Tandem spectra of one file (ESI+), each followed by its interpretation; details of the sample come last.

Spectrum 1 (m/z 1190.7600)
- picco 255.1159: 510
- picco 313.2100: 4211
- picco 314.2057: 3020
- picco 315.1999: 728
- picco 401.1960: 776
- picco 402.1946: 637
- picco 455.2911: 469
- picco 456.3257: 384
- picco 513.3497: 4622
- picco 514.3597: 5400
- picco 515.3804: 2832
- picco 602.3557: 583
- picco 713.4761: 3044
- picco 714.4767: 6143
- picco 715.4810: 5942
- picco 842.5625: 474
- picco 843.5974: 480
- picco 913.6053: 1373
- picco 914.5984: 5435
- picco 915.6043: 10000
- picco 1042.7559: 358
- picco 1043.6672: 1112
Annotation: Ion formula probably C63H106N5O16+. The selected precursor is its M+2 isotope peak. Confidence 0.53. Observed at 25.0 min.

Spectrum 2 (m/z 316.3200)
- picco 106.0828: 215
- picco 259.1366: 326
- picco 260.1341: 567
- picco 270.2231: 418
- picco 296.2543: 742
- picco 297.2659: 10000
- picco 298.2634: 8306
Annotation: Composition C19H42NO2+; not identified further. This scan alone may not settle the call. Much of the strong signal is not assigned to this ion. Observed at 25.1 min.

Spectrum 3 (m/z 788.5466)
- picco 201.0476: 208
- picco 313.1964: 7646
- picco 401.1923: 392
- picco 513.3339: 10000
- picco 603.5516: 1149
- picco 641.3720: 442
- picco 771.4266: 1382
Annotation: C42H78NO12+; most likely C42H74O12 as [M+NH4]+. No structure assigned. This scan alone may not settle the call. Confidence 0.72. Observed at 25.2 min.

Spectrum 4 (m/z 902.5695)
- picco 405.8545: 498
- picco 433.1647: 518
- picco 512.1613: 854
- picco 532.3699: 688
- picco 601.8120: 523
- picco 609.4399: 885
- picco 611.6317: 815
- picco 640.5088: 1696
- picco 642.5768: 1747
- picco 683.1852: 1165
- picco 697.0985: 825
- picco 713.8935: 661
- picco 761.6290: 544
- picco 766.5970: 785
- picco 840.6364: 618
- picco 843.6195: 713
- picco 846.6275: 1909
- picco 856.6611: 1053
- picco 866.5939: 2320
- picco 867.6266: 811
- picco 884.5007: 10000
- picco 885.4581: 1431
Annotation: Ion formula probably C47H85NO13P+. Another ion of the same compound would help confirm this. Much of the strong signal is not assigned to this ion. Observed at 25.2 min.

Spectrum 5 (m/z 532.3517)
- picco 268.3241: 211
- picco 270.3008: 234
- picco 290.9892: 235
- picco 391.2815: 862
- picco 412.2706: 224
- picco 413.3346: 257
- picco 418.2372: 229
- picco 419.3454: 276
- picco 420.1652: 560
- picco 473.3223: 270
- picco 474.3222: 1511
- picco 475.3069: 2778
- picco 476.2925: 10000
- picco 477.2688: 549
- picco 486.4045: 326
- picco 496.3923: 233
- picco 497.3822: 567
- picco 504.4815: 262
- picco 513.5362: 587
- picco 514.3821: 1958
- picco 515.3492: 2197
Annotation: Ion formula probably C31H51NO4P+. Another ion of the same compound would help confirm this. Confidence 0.53. Observed at 25.3 min.

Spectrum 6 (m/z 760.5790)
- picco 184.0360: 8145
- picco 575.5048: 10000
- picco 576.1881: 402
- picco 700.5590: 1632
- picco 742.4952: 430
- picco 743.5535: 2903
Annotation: Probably PC 34:1, C42H82NO8P, as [M+H]+. Confidence 0.84. Observed at 25.3 min.

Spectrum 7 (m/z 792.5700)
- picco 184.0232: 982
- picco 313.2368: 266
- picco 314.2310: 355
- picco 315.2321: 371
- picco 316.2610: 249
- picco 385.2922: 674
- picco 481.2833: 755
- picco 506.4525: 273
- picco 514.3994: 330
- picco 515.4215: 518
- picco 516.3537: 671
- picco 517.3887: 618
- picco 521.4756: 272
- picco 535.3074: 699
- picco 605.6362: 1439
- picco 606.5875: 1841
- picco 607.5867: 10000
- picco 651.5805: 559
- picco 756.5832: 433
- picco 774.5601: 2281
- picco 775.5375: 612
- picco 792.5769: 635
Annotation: Probably PS 36:0, C42H82NO10P, as [M+H]+. This scan alone may not settle the call. Confidence 0.84. Observed at 25.4 min.

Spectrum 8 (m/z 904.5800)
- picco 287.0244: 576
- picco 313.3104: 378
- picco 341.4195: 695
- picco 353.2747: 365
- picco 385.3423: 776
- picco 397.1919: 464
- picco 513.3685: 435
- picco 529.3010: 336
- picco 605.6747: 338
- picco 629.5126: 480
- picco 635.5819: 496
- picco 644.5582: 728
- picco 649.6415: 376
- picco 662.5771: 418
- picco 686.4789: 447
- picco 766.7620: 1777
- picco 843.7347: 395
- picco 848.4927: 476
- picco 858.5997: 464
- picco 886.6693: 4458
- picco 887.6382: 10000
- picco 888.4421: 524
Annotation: Ion formula probably C47H87NO13P+. This scan alone may not settle the call. Much of the strong signal is not assigned to this ion. Observed at 25.5 min.

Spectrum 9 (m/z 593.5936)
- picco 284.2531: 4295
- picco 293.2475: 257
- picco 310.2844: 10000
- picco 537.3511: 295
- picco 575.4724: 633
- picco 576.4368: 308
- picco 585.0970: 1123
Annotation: Ion formula probably C38H77N2O2+. This scan alone may not settle the call. Confidence 0.70. Observed at 25.6 min.
Possible structures for C38H76N2O2 [M+H]+ (probability): CCCCCCCCCCCCCCCCCC(=O)NCCNC(=O)CCCCCCCCCCCCCCCCC (0.12) | other (0.88)

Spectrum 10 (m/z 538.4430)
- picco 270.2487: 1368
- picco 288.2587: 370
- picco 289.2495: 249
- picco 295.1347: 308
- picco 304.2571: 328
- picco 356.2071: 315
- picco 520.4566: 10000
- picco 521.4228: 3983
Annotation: Ion formula probably C32H60NO5+. This scan alone may not settle the call. Observed at 25.7 min.

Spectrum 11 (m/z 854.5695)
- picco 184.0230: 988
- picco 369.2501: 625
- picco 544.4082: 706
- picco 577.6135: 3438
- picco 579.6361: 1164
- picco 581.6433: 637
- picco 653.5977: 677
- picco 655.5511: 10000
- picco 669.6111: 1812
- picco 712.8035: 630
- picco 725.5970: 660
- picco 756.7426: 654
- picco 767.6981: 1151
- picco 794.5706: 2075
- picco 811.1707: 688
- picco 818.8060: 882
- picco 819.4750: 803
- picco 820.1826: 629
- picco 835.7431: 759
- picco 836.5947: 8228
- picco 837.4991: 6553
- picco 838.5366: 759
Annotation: Ion formula probably C43H85NO13P+. This scan alone may not settle the call. Observed at 25.7 min.

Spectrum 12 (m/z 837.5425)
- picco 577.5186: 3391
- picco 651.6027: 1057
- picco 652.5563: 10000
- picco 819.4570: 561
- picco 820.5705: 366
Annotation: Ion formula probably C43H82O13P+. Another ion of the same compound would help confirm this. Confidence 0.55. Observed at 25.7 min.

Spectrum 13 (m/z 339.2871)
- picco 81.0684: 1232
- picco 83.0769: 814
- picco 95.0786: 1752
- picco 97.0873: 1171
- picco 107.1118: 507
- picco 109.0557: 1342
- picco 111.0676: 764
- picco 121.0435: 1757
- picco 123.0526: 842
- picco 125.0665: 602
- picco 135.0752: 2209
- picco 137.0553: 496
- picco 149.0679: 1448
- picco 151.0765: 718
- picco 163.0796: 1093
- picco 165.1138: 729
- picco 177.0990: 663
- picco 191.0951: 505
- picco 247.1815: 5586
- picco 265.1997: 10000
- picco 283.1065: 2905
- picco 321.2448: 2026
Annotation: Composition C21H39O3+; not identified further. This scan alone may not settle the call. Much of the strong signal is not assigned to this ion. Observed at 25.7 min.

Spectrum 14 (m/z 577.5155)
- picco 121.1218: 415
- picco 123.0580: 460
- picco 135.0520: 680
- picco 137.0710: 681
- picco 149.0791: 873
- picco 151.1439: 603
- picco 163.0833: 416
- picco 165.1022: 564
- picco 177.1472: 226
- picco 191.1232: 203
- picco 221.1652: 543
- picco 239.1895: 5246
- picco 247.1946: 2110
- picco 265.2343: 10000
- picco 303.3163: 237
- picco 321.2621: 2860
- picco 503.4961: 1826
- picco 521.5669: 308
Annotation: Composition C37H69O4+; not identified further. This scan alone may not settle the call. Observed at 25.8 min.

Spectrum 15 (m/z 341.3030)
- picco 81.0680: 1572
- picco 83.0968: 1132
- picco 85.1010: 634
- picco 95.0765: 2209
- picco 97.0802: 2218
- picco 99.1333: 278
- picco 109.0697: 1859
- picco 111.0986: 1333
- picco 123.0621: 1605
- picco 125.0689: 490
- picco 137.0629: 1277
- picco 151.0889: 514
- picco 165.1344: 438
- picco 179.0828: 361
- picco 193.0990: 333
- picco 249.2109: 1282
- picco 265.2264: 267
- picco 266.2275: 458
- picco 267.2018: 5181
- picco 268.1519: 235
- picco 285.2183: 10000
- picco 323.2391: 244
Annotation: Ion formula probably C21H41O3+. This scan alone may not settle the call. Much of the strong signal is not assigned to this ion. Observed at 25.8 min.

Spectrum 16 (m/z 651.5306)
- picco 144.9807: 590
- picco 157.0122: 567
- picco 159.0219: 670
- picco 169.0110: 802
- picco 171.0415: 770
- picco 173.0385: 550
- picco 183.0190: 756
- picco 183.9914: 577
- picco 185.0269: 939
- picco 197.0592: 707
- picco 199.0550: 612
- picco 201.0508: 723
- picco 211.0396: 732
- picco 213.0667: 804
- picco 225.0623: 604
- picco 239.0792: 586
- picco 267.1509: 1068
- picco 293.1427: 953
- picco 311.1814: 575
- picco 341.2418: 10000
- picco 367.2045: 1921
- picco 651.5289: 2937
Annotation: C43H71O4+; most likely C43H72O5 as [M+H-H2O]+. No structure assigned. Class: Glycerolipids. This scan alone may not settle the call. Confidence 0.88. Observed at 25.8 min.

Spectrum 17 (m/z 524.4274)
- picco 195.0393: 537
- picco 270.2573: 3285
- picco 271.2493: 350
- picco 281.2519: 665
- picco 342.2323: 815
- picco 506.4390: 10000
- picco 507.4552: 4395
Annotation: Ion formula probably C31H58NO5+. This scan alone may not settle the call. Observed at 25.9 min.

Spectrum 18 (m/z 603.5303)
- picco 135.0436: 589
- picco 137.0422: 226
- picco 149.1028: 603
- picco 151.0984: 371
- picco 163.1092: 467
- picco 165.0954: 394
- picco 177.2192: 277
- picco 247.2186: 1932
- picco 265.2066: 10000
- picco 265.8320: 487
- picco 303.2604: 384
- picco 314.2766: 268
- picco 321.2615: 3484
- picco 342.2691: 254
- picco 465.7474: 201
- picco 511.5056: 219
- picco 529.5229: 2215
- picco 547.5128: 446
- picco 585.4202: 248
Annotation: Composition C39H71O4+; not identified further. This scan alone may not settle the call. Observed at 25.9 min.

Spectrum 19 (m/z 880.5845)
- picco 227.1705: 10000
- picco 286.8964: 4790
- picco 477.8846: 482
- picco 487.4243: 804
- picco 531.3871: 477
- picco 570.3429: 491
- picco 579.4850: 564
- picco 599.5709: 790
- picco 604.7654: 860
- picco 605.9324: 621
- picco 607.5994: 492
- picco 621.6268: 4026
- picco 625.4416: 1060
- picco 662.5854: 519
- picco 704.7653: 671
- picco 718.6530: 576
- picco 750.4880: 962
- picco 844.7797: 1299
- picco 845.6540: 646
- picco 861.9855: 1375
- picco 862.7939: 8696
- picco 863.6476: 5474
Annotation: Ion formula probably C45H87NO13P+. This scan alone may not settle the call. Much of the strong signal is not assigned to this ion. Observed at 25.9 min.

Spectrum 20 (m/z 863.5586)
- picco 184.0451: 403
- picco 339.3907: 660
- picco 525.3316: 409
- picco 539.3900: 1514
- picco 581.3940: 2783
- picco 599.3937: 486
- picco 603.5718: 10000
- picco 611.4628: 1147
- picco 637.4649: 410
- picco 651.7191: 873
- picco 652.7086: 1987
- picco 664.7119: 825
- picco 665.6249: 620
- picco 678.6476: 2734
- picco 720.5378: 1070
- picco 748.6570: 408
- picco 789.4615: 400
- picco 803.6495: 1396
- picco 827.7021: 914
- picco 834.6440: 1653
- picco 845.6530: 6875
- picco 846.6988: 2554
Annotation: Ion formula probably C45H84O13P+. This scan alone may not settle the call. Observed at 26.0 min.

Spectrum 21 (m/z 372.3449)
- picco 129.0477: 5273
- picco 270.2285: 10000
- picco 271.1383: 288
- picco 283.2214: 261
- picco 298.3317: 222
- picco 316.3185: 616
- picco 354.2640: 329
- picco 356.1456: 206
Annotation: Ion formula probably C22H46NO3+. This scan alone may not settle the call. Much of the strong signal is not assigned to this ion. Observed at 26.0 min.

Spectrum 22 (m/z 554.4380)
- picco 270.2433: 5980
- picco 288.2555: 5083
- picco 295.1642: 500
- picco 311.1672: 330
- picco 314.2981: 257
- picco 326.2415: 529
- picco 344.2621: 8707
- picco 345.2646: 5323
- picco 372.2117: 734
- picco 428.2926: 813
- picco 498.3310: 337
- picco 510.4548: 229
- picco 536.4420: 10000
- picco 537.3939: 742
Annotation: Ion formula probably C32H60NO6+. This scan alone may not settle the call. Observed at 26.0 min.

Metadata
Sample origin: Homo sapiens
Instrument: LTQ Orbitrap Velos
Preparation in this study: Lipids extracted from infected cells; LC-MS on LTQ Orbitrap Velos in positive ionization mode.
Material: cells
Dose: MOI 5
Treatment: icSARS-CoV delta ORF6 mutant infection
Time: 36 h post-infection
Method: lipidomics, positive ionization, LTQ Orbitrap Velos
Strain: 2B4
Data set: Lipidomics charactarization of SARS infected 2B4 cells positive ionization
